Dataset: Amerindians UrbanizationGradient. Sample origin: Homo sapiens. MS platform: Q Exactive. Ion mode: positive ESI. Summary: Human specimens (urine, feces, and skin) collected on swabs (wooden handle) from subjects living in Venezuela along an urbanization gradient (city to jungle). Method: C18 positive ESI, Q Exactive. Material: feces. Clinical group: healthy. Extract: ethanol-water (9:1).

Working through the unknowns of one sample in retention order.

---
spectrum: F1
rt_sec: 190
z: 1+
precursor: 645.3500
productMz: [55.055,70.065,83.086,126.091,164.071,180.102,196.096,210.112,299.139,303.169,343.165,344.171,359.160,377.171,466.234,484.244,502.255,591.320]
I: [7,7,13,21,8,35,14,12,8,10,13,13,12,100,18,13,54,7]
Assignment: C33H49N4O9+; most likely C33H48N4O9 as [M+H]+. No structure assigned.
Peak formulas, by exact mass: 591.320: C33H43N4O6+ (loss of 3 H2O) | 502.255: C26H36N3O7+ | 484.244: C26H34N3O6+ | 466.234: C26H32N3O5+ | 377.171: C19H25N2O6+ | 359.160: C19H23N2O5+ | 344.171: C16H26NO7+ | 343.165: C19H23N2O4+ | 299.139: C17H19N2O3+ | 210.112: C11H16NO3+ | 196.096: C10H14NO3+ | 180.102: C10H14NO2+ | 164.071: C9H10NO2+ | 126.091: C7H12NO+ | 83.086: C6H11+ | 70.065: C4H8N+ | 55.055: C4H7+

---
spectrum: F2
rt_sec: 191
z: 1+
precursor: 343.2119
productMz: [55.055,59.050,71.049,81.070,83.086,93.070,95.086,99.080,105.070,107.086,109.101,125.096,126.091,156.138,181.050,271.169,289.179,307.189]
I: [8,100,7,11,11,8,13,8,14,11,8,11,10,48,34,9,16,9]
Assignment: C18H31O6+; most likely C18H30O6 as [M+H]+. No structure assigned.
Peak formulas, by exact mass: 307.189: C18H27O4+ (loss of 2 H2O) | 289.179: C18H25O3+ (loss of 3 H2O) | 271.169: C18H23O2+ (loss of H8O4) | 181.050: C9H9O4+ | 125.096: C8H13O+ | 109.101: C8H13+ | 107.086: C8H11+ | 105.070: C8H9+ | 99.080: C6H11O+ | 95.086: C7H11+ | 93.070: C7H9+ | 83.086: C6H11+ | 81.070: C6H9+ | 71.049: C4H7O+ | 59.050: C3H7O+ | 55.055: C4H7+

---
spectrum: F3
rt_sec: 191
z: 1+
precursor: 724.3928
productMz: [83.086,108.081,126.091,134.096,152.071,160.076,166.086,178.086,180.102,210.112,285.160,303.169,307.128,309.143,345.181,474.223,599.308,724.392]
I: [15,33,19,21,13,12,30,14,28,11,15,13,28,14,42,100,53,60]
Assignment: Tentative composition C38H54N5O9+.
Peak formulas, by exact mass: 724.392: C38H54N5O9+ (precursor) | 345.181: C19H25N2O4+ | 309.143: C15H21N2O5+ | 307.128: C15H19N2O5+ | 303.169: C17H23N2O3+ | 285.160: C17H21N2O2+ | 210.112: C11H16NO3+ | 180.102: C10H14NO2+ | 178.086: C10H12NO2+ | 166.086: C9H12NO2+ | 160.076: C10H10NO+ | 152.071: C8H10NO2+ | 134.096: C9H12N+ | 126.091: C7H12NO+ | 108.081: C7H10N+ | 83.086: C6H11+

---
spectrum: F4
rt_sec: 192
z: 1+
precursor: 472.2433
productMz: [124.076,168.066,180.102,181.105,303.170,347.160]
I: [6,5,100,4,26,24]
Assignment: C25H34N3O6+; most likely C25H33N3O6 as [M+H]+. No structure assigned. A better scan would help confirm this.
Peak formulas, by exact mass: 347.160: C18H23N2O5+ | 303.170: C17H23N2O3+ | 180.102: C10H14NO2+ | 168.066: C8H10NO3+ | 124.076: C7H10NO+

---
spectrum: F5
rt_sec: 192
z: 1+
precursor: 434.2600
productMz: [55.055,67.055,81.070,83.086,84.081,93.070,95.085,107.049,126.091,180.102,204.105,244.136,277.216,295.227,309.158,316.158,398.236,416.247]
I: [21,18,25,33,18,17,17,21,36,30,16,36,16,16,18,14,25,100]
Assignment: C21H40NO6S+; most likely C21H39NO6S as [M+H]+. No structure assigned. A better scan would help confirm this.
Peak formulas, by exact mass: 416.247: C21H38NO5S+ (loss of H2O) | 398.236: C21H36NO4S+ (loss of 2 H2O) | 316.158: C15H26NO4S+ | 295.227: C18H31O3+ | 277.216: C18H29O2+ | 244.136: C12H22NO2S+ | 204.105: C9H18NO2S+ | 180.102: C10H14NO2+ | 126.091: C7H12NO+ | 107.049: C7H7O+ | 95.085: C7H11+ | 93.070: C7H9+ | 84.081: C5H10N+ | 83.086: C6H11+ | 81.070: C6H9+ | 67.055: C5H7+ | 55.055: C4H7+

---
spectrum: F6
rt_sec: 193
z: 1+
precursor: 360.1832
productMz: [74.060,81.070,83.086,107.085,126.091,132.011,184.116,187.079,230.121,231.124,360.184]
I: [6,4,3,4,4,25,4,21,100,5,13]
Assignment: Tentative composition C17H30NO5S+.
Peak formulas, by exact mass: 360.184: C17H30NO5S+ (precursor) | 230.121: C11H20NO2S+ | 187.079: C9H15O2S+ | 184.116: C10H18NS+ | 132.011: C4H6NO2S+ | 107.085: C8H11+ | 81.070: C6H9+ | 74.060: C3H8NO+

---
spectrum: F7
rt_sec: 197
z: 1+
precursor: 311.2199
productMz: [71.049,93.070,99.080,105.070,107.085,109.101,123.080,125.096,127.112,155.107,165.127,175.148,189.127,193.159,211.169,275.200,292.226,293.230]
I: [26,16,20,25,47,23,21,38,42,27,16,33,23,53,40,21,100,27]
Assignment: Tentative composition C18H31O4+.
Peak formulas, by exact mass: 275.200: C18H27O2+ (loss of 2 H2O) | 211.169: C13H23O2+ | 193.159: C13H21O+ | 175.148: C13H19+ | 165.127: C11H17O+ | 155.107: C9H15O2+ | 127.112: C8H15O+ | 125.096: C8H13O+ | 123.080: C8H11O+ | 109.101: C8H13+ | 107.085: C8H11+ | 105.070: C8H9+ | 99.080: C6H11O+ | 93.070: C7H9+ | 71.049: C4H7O+

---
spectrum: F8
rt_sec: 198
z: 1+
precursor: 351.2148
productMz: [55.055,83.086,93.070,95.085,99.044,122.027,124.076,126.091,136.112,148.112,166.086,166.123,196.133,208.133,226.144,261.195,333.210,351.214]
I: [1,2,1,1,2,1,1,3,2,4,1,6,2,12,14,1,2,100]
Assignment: Tentative composition C20H31O5+. A better scan would help confirm this.
